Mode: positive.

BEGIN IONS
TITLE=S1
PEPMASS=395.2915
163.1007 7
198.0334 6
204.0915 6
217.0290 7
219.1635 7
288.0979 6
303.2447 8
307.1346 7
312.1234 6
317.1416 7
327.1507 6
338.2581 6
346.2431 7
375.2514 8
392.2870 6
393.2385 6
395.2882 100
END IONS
Ion formula C20H40N2NaO4+; adduct and structure open. Another ion of the same compound would help confirm this. Retention 305 s.

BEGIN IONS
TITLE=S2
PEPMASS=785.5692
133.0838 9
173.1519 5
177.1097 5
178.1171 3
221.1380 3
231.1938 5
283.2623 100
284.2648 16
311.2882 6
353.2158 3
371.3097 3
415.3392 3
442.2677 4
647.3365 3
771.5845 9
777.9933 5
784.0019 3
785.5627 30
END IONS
Tentatively CCCCCCCCCCCCCCCC(=O)OCCOCCOCCOCCOCCOCCOCCOCCOCCOCCOCCOCCO or a related isomer (C40H80O14, [M+H]+). This scan alone may not settle the call. Estimated probability 0.57. Retention 450 s.
Chance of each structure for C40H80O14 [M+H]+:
  CCCCCCCCCCCCCCCC(=O)OCCOCCOCCOCCOCCOCCOCCOCCOCCOCCOCCOCCO, p=0.57
  other, p=0.43
Fragment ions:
  133.0838 = C6H13O3+
  173.1519 = C10H21O2+
  177.1097 = C8H17O4+
  231.1938 = C13H27O3+
  283.2623 = C18H35O2+
  785.5627 = C40H81O14+ (precursor)

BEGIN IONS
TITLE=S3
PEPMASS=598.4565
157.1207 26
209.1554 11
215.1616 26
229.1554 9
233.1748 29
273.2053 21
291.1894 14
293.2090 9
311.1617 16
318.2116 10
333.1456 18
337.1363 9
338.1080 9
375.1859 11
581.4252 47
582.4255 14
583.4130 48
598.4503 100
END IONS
Ion formula probably C30H64NO10+. Another ion of the same compound would help confirm this. Estimated probability 0.62. Retention 359 s.
Fragment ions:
  157.1207 = C9H17O2+
  215.1616 = C12H23O3+
  229.1554 = C16H21O+
  233.1748 = C12H25O4+
  273.2053 = C15H29O4+
  293.2090 = C18H29O3+
  581.4252 = C30H61O10+ (NH3 lost)
  598.4503 = C30H64NO10+ (precursor)

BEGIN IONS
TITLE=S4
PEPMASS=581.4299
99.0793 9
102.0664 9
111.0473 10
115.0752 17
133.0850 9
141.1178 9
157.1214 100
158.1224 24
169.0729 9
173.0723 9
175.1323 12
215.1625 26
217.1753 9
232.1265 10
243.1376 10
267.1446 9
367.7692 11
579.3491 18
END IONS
Ion C30H61O10+, likely [M+H]+ of C30H60O10; structure open. Likely class: Organooxygen compounds. This scan alone may not settle the call. Estimated probability 0.79. Retention 360 s.
Chance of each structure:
  C=CCOCC(C)OCC(C)OCC(C)OCC(C)OCC(C)OCC(C)OCC(C)OCC(C)OCC(C)O as [M+H]+ (in silico), p=0.11
  C=CCOC(C)COC(C)COC(C)COC(C)COC(C)COC(C)COC(C)COC(C)COC(C)CO as [M+H]+ (in silico), p=0.04
  PPG (10), CC(O)COC(C)COC(C)COC(C)COC(C)COC(C)COC(C)COC(C)COC(C)COC(C)CO as [M+H-H2O]+, p=0.03
  other, p=0.82
Fragment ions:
  99.0793 = C6H11O+
  115.0752 = C6H11O2+
  133.0850 = C6H13O3+
  157.1214 = C9H17O2+
  175.1323 = C9H19O3+
  215.1625 = C12H23O3+
  243.1376 = C16H19O2+
  267.1446 = C11H23O7+

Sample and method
Source: Homo sapiens
Mass spectrometer: maXis
Material: skin swab
Study: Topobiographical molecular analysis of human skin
